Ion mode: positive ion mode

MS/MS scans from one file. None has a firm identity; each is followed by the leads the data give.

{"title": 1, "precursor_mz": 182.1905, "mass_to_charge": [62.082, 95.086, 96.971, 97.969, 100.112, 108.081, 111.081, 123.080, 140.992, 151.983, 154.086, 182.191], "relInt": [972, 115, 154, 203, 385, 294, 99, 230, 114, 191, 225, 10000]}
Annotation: Likely formula C12H23N ([M+H]+, ion C12H24N+).

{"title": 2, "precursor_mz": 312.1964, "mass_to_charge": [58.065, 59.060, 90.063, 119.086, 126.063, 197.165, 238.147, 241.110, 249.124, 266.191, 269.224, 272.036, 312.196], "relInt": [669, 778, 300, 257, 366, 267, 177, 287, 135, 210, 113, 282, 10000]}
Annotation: Ion formula probably C20H26NO2+.

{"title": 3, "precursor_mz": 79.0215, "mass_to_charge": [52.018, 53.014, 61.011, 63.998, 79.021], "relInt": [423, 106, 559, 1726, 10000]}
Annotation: Tentatively Dimethyl sulfoxide, C[S+](C)[O-] (C2H6OS, [M+H]+). (p = 0.69).
Annotated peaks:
61.011: C2H5S+ (H2O lost)
79.021: C2H7OS+ (precursor)
Candidates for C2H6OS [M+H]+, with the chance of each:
Dimethyl sulfoxide, C[S+](C)[O-] 0.69
2-Mercaptoethanol, OCCS 0.12
CC[SH]=O 0.03
none of these 0.16

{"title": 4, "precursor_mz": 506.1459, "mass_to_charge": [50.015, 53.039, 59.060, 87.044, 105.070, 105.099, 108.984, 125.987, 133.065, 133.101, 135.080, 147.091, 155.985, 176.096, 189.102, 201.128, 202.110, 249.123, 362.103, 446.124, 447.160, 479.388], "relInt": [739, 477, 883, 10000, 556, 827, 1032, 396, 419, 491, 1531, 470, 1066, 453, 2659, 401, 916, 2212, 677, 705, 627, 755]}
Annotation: Ion formula probably C22H25ClN5O7+. (p = 0.58).
Annotated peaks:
53.039: C4H5+
59.060: C2H7N2+
87.044: C4H7O2+
105.070: C8H9+
133.065: C9H9O+
133.101: C10H13+
135.080: C9H11O+
147.091: C9H11N2+
155.985: C6H3ClNO2+
176.096: C7H15ClN3+
189.102: C11H13N2O+
201.128: C14H17O+
202.110: C9H17ClN3+
249.123: C13H17N2O3+
Candidates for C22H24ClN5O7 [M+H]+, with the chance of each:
CC(=O)Nc1cc(N(CCOC(C)=O)CCOC(C)=O)ccc1N=Nc1ccc([N+](=O)[O-])cc1Cl 0.31
CC(=O)Nc1cc(N(CCOC(C)=O)CCOC(C)=O)ccc1N=Nc1cc([N+](=O)[O-])ccc1Cl 0.03
none of these 0.66

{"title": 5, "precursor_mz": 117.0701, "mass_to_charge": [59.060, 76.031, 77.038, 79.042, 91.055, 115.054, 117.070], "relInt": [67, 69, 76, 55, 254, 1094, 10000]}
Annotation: Composition C9H9+; not identified further.

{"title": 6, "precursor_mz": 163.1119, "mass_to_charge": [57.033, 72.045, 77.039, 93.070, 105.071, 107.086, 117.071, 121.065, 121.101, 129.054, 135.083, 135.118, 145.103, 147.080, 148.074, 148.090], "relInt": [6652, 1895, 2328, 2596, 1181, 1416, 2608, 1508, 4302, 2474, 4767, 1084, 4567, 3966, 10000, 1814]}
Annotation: Likely formula C11H14O ([M+H]+, ion C11H15O+).

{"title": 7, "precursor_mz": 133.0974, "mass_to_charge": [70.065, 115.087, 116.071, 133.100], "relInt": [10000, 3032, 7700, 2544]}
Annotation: Likely Ornithine, NCCCC(N)C(=O)O (C5H12N2O2, [M+H]+). Likely class: Carboxylic acids and derivatives. (p = 0.82).
Annotated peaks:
70.065: C4H8N+ (CH5NO2 lost)
115.087: C5H11N2O+ (H2O lost)
116.071: C5H10NO2+ (NH3 lost)
Candidates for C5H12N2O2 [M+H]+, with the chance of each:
Ornithine, NCCCC(N)C(=O)O 0.82
none of these 0.18

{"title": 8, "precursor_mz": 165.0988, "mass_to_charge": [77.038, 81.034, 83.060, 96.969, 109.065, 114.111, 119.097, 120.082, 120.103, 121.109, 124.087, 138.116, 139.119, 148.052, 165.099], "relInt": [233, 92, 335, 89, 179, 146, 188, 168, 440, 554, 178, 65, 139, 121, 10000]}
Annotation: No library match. No confident formula. Precursor loses CO2 to 121.109. Fragments with one fitting formula: 83.060 C4H7N2+.

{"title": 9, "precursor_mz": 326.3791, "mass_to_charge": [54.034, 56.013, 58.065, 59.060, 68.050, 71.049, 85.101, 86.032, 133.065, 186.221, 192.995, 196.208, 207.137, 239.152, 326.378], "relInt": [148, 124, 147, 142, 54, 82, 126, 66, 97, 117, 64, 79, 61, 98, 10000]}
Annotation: Composition C22H48N+; not identified further.

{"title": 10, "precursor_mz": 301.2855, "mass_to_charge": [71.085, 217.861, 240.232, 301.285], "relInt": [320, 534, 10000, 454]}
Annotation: Tentatively lauramidopropyl dimethylamine oxide, CCCCCCCCCCCC(=O)NCCC[N+](C)(C)[O-] or a related isomer (C17H36N2O2, [M+H]+). (p = 0.57).
Annotated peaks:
240.232: C15H30NO+ (C2H7NO lost)
301.285: C17H37N2O2+ (precursor)
Candidates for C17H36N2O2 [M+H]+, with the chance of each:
lauramidopropyl dimethylamine oxide, CCCCCCCCCCCC(=O)NCCC[N+](C)(C)[O-] 0.57
N-[2-(2-hydroxyethylamino)ethyl]tridecanamide, CCCCCCCCCCCCC(=O)NCCNCCO 0.06
none of these 0.37

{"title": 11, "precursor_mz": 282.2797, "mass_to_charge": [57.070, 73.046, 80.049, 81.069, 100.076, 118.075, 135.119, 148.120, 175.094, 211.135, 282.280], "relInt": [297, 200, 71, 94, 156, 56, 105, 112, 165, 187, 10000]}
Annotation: Ion formula probably C18H36NO+.

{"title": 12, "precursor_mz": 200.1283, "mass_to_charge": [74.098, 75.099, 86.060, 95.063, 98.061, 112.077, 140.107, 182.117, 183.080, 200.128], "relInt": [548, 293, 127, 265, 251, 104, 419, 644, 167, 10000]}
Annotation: Composition C10H18NO3+; not identified further.
